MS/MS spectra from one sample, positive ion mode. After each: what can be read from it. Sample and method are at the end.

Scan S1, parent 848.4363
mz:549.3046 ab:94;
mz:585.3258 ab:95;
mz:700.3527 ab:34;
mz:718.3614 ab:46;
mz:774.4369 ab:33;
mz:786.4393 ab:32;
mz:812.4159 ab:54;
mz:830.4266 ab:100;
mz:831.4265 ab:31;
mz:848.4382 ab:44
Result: Tentative composition C35H62N9O15+. This ion alone may not settle the call. Estimated probability 0.64. It comes off at 233 s.
Fragment ions: 718.3614 C30H52N7O13+; 774.4369 C33H60N9O12+ (C2H2O3 lost); 786.4393 C34H60N9O12+ (CH2O3 lost); 812.4159 C35H58N9O13+ (2 H2O lost); 830.4266 C35H60N9O14+ (H2O lost); 848.4382 precursor

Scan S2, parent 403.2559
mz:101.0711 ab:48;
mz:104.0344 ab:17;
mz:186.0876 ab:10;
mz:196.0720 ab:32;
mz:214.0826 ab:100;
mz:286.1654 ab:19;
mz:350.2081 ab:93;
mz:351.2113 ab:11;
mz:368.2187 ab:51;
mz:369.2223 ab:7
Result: Tentative composition C18H35N4O6+. This ion alone may not settle the call. Estimated probability 0.83. It comes off at 285 s.
Fragment ions: 101.0711 C4H9N2O+; 104.0344 C3H6NO3+; 186.0876 C7H12N3O3+; 196.0720 C8H10N3O3+; 214.0826 C8H12N3O4+; 286.1654 C14H24NO5+; 350.2081 C18H28N3O4+ (2 H2O + NH3 lost); 368.2187 C18H30N3O5+ (H2O + NH3 lost)

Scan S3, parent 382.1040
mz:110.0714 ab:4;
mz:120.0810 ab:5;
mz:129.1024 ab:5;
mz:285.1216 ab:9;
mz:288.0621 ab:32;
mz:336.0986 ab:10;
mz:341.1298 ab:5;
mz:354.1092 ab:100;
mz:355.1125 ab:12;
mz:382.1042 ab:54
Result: Neutral losses: CO to 354.1092. Tentative formulas, best first: C19H16N3O6+ (score 0.67, explains 69%). If right, neutral C19H15N3O6, [M+H]+. Assuming C19H16N3O6+: fragment formulas: 354.1092 C18H16N3O5+, 336.0986 C18H14N3O4+, 288.0621 C13H10N3O5+, 120.0810 C8H10N+, 110.0714 C5H8N3+. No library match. It comes off at 137 s.

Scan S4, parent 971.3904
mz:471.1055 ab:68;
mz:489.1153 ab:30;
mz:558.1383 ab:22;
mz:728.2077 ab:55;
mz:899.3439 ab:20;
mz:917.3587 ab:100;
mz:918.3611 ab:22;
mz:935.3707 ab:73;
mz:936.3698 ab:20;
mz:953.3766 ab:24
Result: Neutral losses: 2 H2O to 935.3707, 3 H2O to 917.3587. No formula scored well. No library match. It comes off at 292 s.

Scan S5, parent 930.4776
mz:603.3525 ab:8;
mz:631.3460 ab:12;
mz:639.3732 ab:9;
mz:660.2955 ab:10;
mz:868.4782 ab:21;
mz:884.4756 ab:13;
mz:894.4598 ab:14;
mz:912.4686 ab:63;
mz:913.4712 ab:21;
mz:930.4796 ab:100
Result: Neutral losses: H2O to 912.4686. No formula scored well. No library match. It comes off at 310 s.

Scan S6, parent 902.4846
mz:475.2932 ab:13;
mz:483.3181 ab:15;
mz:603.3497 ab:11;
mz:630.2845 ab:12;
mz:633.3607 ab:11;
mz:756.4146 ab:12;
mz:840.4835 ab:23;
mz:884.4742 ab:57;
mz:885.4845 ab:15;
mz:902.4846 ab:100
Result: Neutral losses: H2O to 884.4742. No formula scored well. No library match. It comes off at 342 s.

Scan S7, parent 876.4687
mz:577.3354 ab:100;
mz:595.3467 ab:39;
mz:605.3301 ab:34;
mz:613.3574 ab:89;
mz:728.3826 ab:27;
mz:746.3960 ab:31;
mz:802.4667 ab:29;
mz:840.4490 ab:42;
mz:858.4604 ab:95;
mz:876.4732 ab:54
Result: Neutral losses: H2O to 858.4604, 2 H2O to 840.4490, C2H2O3 to 802.4667. No formula scored well. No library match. It comes off at 285 s.

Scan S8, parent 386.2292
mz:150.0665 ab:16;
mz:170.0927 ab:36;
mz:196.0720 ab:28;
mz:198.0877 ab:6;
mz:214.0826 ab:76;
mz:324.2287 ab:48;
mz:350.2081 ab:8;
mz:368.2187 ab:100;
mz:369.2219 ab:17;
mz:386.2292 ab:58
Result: Tentative composition C18H32N3O6+. Estimated probability 0.67. It comes off at 259 s.
Fragment ions: 150.0665 C7H8N3O+; 170.0927 C7H12N3O2+; 196.0720 C8H10N3O3+; 198.0877 C8H12N3O3+; 214.0826 C8H12N3O4+; 324.2287 C17H30N3O3+ (CH2O3 lost); 350.2081 C18H28N3O4+ (2 H2O lost); 368.2187 C18H30N3O5+ (H2O lost); 386.2292 precursor

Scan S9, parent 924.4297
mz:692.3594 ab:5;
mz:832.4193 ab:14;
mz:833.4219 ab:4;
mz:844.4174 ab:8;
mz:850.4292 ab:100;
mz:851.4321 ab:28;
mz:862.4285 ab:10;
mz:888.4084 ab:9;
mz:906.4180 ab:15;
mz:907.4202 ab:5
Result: Neutral losses: H2O to 906.4180, C2H2O3 to 850.4292. No formula scored well. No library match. It comes off at 270 s.

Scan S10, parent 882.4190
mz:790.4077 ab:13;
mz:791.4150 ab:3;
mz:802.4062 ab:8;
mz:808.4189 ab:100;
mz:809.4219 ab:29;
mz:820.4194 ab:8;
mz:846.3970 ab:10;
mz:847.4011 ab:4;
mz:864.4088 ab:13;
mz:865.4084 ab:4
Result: Neutral losses: H2O to 864.4088, 2 H2O to 846.3970, C2H2O3 to 808.4189. No formula scored well. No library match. It comes off at 243 s.

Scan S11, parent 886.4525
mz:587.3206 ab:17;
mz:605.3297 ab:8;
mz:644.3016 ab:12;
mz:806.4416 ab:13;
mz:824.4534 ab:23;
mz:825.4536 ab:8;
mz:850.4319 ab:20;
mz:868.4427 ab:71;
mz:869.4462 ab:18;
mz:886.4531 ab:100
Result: Neutral losses: H2O to 868.4427, 2 H2O to 850.4319. No formula scored well. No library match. It comes off at 269 s.

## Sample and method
Sample origin: Variovorax sp. OK202
Mass spectrometer: Q Exactive
Sample: material: culture supernatant; medium: R2A; strain: Variovorax sp. OK202; method: C18 reverse phase, positive mode, Q Exactive; extract: methanol-water (1:1)
Project: Populus trees 153 microbial isolates
Tags: Populus tree, Plant-microbiome
